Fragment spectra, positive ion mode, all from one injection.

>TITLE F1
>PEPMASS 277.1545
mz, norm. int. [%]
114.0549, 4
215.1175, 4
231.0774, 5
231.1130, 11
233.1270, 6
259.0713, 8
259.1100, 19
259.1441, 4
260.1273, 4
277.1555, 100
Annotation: Ion formula probably C15H21N2O3+. The call may need more than this one scan. Retention 143 s.

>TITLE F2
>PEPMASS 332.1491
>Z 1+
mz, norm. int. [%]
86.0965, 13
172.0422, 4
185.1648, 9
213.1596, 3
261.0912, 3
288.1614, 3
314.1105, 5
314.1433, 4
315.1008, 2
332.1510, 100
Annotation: Fragments with one fitting formula: 86.0965 C5H12N+. Commonly read as 86.0965 (leucine or isoleucine immonium), though other structures fit. Retention 145 s.

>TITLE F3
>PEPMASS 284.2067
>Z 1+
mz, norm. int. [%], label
87.0441, 9, C4H7O2+
89.0597, 60, C4H9O2+
133.0858, 57, C6H13O3+
151.0965, 5, C6H15O4+
177.1121, 10, 
195.1225, 4, C8H19O5+ loss of C4H11NO
239.1488, 100, C10H23O6+ loss of C2H7N
Annotation: Tentatively 3,6,9,12,15-Pentaoxaheptadecan-1-ol, CCOCCOCCOCCOCCOCCO (C12H26O6, [M+NH4]+). Likely class: Organooxygen compounds. Retention 144 s.
Possible structures for C12H26O6 [M+NH4]+ (probability): 3,6,9,12,15-Pentaoxaheptadecan-1-ol, CCOCCOCCOCCOCCOCCO, p=0.55; something else, p=0.45

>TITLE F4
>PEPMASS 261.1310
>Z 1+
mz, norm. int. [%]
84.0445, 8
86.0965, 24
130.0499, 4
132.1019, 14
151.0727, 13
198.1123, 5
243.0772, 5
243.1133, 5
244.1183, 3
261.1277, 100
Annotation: Fragments with one fitting formula: 132.1019 C6H14NO2+, 86.0965 C5H12N+, 84.0445 C4H6NO+. Commonly read as 86.0965 (leucine or isoleucine immonium), 84.0445 (glutamate or glutamine fragment), though other structures fit. Retention 153 s.

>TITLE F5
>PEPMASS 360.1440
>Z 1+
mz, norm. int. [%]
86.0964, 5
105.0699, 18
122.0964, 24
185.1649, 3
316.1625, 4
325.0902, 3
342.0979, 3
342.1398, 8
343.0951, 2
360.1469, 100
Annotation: Fragments with one fitting formula: 122.0964 C8H12N+, 105.0699 C8H9+, 86.0964 C5H12N+. Commonly read as 86.0964 (leucine or isoleucine immonium), though other structures fit. Retention 145 s.

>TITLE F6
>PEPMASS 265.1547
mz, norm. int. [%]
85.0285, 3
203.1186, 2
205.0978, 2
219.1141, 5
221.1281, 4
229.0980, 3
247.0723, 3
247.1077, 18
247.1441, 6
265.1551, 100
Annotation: Ion formula probably C14H21N2O3+. Retention 143 s.

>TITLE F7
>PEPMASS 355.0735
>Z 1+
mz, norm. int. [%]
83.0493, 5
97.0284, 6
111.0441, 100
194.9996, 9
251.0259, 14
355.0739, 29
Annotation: Fragments with one fitting formula: 111.0441 C6H7O2+, 97.0284 C5H5O2+. Ranked ion formulas (unconfirmed): C9H15N4O11+, score 0.48. Retention 141 s.

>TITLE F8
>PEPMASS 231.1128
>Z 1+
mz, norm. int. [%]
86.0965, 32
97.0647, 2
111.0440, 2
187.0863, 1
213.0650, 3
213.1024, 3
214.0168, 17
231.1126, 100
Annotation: Ion formula probably C13H15N2O2+. Retention 149 s.

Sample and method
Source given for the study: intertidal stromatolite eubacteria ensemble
Acquired on: Q Exactive
Sample: site: S3; setting: stromatolite barrage pool; method: C18 reverse phase, positive ESI, Q Exactive; material: pool water (dissolved organic matter); extract: methanol (100%)
Dataset: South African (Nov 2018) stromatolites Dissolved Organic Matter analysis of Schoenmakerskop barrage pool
